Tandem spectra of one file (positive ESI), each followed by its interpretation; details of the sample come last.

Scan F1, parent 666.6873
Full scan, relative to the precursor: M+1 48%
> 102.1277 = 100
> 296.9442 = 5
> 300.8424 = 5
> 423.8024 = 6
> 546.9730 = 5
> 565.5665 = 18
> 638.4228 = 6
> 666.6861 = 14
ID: Ranked ion formulas (unconfirmed): C42H88N3O2+ (55% of fragment height). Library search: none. It comes off at 10.9 min. CE 21.

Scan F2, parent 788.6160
> 184.0733 = 100 C5H15NO4P+
> 235.2573 = 4
> 603.5323 = 13
> 788.6143 = 75 precursor
ID: C44H87NO8P+; most likely C44H86NO8P as [M+H]+. No structure assigned. Estimated probability 0.94. It comes off at 10.9 min. CE 21.

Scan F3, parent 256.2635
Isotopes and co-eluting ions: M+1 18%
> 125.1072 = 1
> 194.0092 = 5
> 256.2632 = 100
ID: The ion is C16H34NO+. May be an in-source fragment. It comes off at 10.9 min. CE 21.

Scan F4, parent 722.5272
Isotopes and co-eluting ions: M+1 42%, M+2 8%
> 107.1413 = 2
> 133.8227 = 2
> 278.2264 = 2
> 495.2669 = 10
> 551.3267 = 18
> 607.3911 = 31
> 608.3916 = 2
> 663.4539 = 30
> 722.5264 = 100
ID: Mass differences fit C3H9N to 663.4539. Ranked ion formulas (unconfirmed): C45H73NO4P+ (76% of fragment height). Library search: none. It comes off at 10.9 min. CE 21.

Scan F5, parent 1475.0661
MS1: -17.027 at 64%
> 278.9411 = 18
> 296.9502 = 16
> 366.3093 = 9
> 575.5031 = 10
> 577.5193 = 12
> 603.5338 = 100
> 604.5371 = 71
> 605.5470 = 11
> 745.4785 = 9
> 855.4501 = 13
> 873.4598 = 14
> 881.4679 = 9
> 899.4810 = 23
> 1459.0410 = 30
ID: The ion is C81H154NO17P2+. A better scan would help confirm this. Much of the strong signal is not assigned to this ion. It comes off at 10.9 min. CE 21.

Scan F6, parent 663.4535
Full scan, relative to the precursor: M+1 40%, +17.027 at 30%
> 439.2029 = 6 C26H32O4P+
> 495.2660 = 58 C30H40O4P+
> 551.3281 = 60 C34H48O4P+
> 552.3314 = 3
> 607.3909 = 49 C38H56O4P+
> 608.3938 = 2
> 663.4535 = 100 precursor
ID: [M+H]+ of C42H63O4P, probably Tris(2,4-di-tert-butylphenyl)phosphate, CC(C)(C)c1ccc(OP(=O)(Oc2ccc(C(C)(C)C)cc2C(C)(C)C)Oc2ccc(C(C)(C)C)cc2C(C)(C)C)c(C(C)(C)C)c1. Likely class: Organic phosphoric acids and derivatives. Estimated probability 0.81. It comes off at 10.9 min. CE 21.
Possible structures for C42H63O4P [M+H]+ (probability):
Tris(2,4-di-tert-butylphenyl)phosphate, CC(C)(C)c1ccc(OP(=O)(Oc2ccc(C(C)(C)C)cc2C(C)(C)C)Oc2ccc(C(C)(C)C)cc2C(C)(C)C)c(C(C)(C)C)c1: 81%
other: 19%

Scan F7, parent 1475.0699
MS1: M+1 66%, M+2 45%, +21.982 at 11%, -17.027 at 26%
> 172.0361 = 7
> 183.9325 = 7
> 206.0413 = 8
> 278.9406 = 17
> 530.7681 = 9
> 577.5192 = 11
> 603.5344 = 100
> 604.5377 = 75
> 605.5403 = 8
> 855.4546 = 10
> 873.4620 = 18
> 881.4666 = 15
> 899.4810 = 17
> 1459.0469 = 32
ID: The ion is C81H154NO17P2+. A better scan would help confirm this. Much of the strong signal is not assigned to this ion. It comes off at 10.9 min. CE 21.

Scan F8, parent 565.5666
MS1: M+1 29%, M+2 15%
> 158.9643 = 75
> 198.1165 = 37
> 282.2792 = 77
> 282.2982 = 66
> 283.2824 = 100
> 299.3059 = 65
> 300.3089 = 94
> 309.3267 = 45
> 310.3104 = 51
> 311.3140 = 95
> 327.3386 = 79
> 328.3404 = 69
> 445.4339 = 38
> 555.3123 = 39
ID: The ion is C36H73N2O2+. Much of the strong signal is not assigned to this ion. It comes off at 10.9 min. CE 21.

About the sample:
Sample origin: Homo sapiens; human cytomegalovirus
Acquired on: Thermo Orbitrap Exploris 240
Study design: Human foreskin fibroblasts infected with HCMV were treated with the viral DNA synthesis inhibitor phosphonoacetic acid or water vehicle. The study tests whether late viral gene expression is required for the increase in phosphatidylcholine lipids seen in infection.
Material: cultured primary fibroblast cells
Method: positive mode, reversed phase C18
Treatment: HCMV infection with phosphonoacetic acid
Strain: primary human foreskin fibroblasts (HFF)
Dose: 100 ug/mL
Time: 72 hours post infection
Dataset: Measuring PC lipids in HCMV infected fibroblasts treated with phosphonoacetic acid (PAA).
